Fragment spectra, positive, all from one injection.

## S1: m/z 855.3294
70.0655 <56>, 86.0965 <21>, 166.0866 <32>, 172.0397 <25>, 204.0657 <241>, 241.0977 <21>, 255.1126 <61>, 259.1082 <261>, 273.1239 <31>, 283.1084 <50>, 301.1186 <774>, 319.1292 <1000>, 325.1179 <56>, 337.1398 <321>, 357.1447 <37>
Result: Best ion formula, uncertain: C41H51N4O16+. Observed at 6.4 min.

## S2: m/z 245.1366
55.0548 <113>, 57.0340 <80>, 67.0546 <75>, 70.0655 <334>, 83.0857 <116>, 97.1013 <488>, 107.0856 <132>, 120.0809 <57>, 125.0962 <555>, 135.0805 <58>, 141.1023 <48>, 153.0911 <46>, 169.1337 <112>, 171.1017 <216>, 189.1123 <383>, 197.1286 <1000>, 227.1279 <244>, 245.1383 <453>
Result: Low-mass fragments fit 171.1017 C9H15O3+, 169.1337 C9H17N2O+, 125.0962 C8H13O+, 107.0856 C8H11+, 97.1013 C7H13+, 83.0857 C6H11+, 70.0655 C4H8N+, 55.0548 C4H7+. Observed at 6.5 min.

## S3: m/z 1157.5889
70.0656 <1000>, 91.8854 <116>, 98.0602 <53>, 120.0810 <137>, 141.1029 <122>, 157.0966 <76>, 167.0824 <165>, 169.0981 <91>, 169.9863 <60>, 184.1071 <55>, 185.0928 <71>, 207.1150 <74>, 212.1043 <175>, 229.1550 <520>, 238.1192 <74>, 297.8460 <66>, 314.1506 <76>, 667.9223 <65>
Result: Best ion formula, uncertain: C53H81N12O17+. Observed at 6.5 min.

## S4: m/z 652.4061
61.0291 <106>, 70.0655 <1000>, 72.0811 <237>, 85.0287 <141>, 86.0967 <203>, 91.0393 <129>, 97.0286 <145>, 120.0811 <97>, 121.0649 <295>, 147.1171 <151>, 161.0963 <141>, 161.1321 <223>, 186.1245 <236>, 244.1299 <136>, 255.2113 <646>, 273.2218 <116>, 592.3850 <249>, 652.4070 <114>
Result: Neutral losses: C2H4O2 to 592.3850. Likely formula C35H57NO10 ([M+H]+, ion C35H58NO10+). Class: Steroids and steroid derivatives. This scan alone may not settle the call. Observed at 6.5 min.

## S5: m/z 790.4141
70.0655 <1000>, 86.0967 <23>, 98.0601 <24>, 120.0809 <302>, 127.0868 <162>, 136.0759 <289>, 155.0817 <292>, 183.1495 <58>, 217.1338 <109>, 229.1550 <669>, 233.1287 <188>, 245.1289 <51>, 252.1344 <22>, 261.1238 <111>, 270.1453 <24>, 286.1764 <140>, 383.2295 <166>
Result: [M+H]+ of C41H55N7O9; a weak lead is CCC(C)C(NC(=O)C1CCCN1C(=O)CNC(=O)C1CCCN1C(=O)C(Cc1ccccc1)NC(=O)C1CCCN1C(=O)C(N)Cc1ccc(O)cc1)C(=O)O or something close to it. Observed at 6.5 min.
Candidates for C41H55N7O9 [M+H]+, with the chance of each: CCC(C)C(NC(=O)C1CCCN1C(=O)CNC(=O)C1CCCN1C(=O)C(Cc1ccccc1)NC(=O)C1CCCN1C(=O)C(N)Cc1ccc(O)cc1)C(=O)O (70%); CC(C)CC(NC(=O)C1CCCN1C(=O)CNC(=O)C1CCCN1C(=O)C(Cc1ccccc1)NC(=O)C1CCCN1C(=O)C(N)Cc1ccc(O)cc1)C(=O)O (in silico) (3%); something else (27%)

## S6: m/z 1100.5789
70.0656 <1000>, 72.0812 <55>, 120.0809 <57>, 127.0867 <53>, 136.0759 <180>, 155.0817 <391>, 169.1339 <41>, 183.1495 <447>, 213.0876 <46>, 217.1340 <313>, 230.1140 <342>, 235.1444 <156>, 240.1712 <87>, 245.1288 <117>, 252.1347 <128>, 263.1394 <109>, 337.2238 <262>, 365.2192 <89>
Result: [M+H]+ of C55H77N11O13; a weak lead is CCC(C)C(NC(=O)C1CCCN1C(=O)CNC(=O)C1CCCN1C(=O)C(Cc1ccccc1)NC(=O)C1CCCN1C(=O)C(Cc1ccc(O)cc1)NC(=O)C(N)C(C)C)C(=O)N1CCCC1C(=O)NC(CC(N)=O)C(=O)O or something close to it. Class: Carboxylic acids and derivatives. Observed at 6.6 min.
Candidates for C55H77N11O13 [M+H]+, with the chance of each: CCC(C)C(NC(=O)C1CCCN1C(=O)CNC(=O)C1CCCN1C(=O)C(Cc1ccccc1)NC(=O)C1CCCN1C(=O)C(Cc1ccc(O)cc1)NC(=O)C(N)C(C)C)C(=O)N1CCCC1C(=O)NC(CC(N)=O)C(=O)O (56%); something else (44%)

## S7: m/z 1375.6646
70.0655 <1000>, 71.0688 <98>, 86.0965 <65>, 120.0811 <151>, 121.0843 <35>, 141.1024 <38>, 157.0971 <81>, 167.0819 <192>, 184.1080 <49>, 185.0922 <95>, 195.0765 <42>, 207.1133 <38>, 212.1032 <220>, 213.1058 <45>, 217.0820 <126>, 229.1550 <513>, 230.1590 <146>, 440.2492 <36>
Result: Low-mass fragments fit 167.0819 C8H11N2O2+, 157.0971 C7H13N2O2+, 120.0811 C8H10N+, 86.0965 C5H12N+, 70.0655 C4H8N+. Observed at 6.6 min.

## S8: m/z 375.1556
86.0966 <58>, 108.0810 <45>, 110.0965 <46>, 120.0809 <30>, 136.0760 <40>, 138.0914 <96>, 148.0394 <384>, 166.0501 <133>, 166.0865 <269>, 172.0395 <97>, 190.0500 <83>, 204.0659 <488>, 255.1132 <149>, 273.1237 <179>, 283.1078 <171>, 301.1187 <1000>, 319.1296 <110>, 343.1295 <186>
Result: Neutral losses: CH4O to 343.1295. Likely formula C19H22N2O6 ([M+H]+, ion C19H23N2O6+). Observed at 6.6 min.

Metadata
Source given for the study: 818|Bacteroides thetaiotaomicron
Acquired on: Q Exactive
Run details: extract: C18 SPE, methanol-water (1:1); medium: PSB; time: 0 h; method: C18 reverse phase, positive mode, Q Exactive; treatment: Tomato extract
Data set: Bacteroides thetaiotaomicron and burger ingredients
